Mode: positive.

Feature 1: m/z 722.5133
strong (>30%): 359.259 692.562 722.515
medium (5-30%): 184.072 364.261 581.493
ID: Ion formula C41H73NO7P+; adduct and structure open. RT = 6.3 min

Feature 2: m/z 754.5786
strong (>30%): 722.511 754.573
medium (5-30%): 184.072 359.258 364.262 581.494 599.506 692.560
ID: Best ion formula, uncertain: C43H81NO7P+. RT = 6.3 min

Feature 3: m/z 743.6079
strong (>30%): 575.507 743.609 [C42H84N2O6P+ precursor]
medium (5-30%): 184.073 [C5H15NO4P+] 602.515 716.536
ID: A weak lead: SM 37:2;O2, C42H83N2O6P, [M+H]+. (p = 0.61). RT = 6.3 min

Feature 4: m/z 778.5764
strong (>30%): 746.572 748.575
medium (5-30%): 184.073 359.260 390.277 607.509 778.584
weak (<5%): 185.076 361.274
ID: Best ion formula, uncertain: C45H81NO7P+. RT = 6.3 min

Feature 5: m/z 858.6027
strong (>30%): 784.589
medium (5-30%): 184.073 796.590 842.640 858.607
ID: Best ion formula, uncertain: C50H85NO8P+. This scan alone may not settle the call. RT = 6.3 min

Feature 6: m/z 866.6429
strong (>30%): 784.589 808.587
medium (5-30%): 184.072 796.583 [C41H82NO13+ (loss of CH10O3)] 842.640 858.604 866.645 [C42H92NO16+ precursor]
ID: [2M+NH4]+ of C21H44O8; a weak lead is PPG (7), CC(O)COC(C)COC(C)COC(C)COC(C)COC(C)COC(C)CO or something close to it. This ion alone may not settle the call. (p = 0.56). RT = 6.3 min

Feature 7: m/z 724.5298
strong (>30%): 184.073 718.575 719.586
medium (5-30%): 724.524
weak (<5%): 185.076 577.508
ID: Best ion formula, uncertain: C41H75NO7P+. Some main peaks are unassigned, so the spectrum may be mixed. RT = 6.4 min

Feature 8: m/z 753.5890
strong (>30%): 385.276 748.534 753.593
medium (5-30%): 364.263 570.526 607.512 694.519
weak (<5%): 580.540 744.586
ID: Best ion formula, uncertain: C41H83N2NaO6P+. RT = 6.5 min

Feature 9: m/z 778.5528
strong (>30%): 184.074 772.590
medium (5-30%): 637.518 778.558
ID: Best ion formula, uncertain: C43H82KNO6P+. This ion alone may not settle the call. Some main peaks are unassigned, so the spectrum may be mixed. RT = 6.5 min

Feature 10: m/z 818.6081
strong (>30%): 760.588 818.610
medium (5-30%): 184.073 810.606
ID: Best ion formula, uncertain: C48H85NO7P+. This scan alone may not settle the call. RT = 6.5 min

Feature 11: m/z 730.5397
strong (>30%): 361.275 [C23H37O3+] 364.262 724.530
medium (5-30%): 184.073 [C5H15NO4P+] 203.178 [C15H23+] 266.285 [C18H36N+] 279.269 [C19H35O+] 583.505 [C39H67O3+] 589.523 [C38H69O4+]
ID: Ion formula C40H77NO8P+; adduct and structure open. Likely class: Glycerophospholipids. (p = 0.96). RT = 6.6 min

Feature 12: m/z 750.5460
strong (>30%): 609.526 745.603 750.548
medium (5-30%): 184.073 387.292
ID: Ion formula C43H77NO7P+; adduct and structure open. RT = 6.6 min

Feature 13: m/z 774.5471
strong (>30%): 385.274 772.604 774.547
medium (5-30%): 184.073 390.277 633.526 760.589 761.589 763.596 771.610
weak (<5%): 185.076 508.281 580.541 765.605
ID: Ion formula C45H77NO7P+; adduct and structure open. RT = 6.6 min

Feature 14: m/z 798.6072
strong (>30%): 798.602 [C45H85NO8P+ precursor]
medium (5-30%): 184.073 [C5H15NO4P+] 794.611
ID: Best ion formula, uncertain: C45H85NO8P+. (p = 0.64). RT = 6.6 min

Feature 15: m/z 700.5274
strong (>30%): 337.275 [C21H37O3+] 700.530 [C39H75NO7P+ precursor]
medium (5-30%): 364.263 559.510 [C37H67O3+]
weak (<5%): 279.269 [C19H35O+] 460.283 [C23H43NO6P+]
ID: A weak lead: PE O-34:3, C39H74NO7P, [M+H]+. (p = 0.58). RT = 6.7 min

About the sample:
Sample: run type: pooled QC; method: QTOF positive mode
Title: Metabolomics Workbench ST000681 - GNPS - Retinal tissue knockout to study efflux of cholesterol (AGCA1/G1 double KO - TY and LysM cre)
Tags: Metabolomics Workbench, ST000681, MS analysis
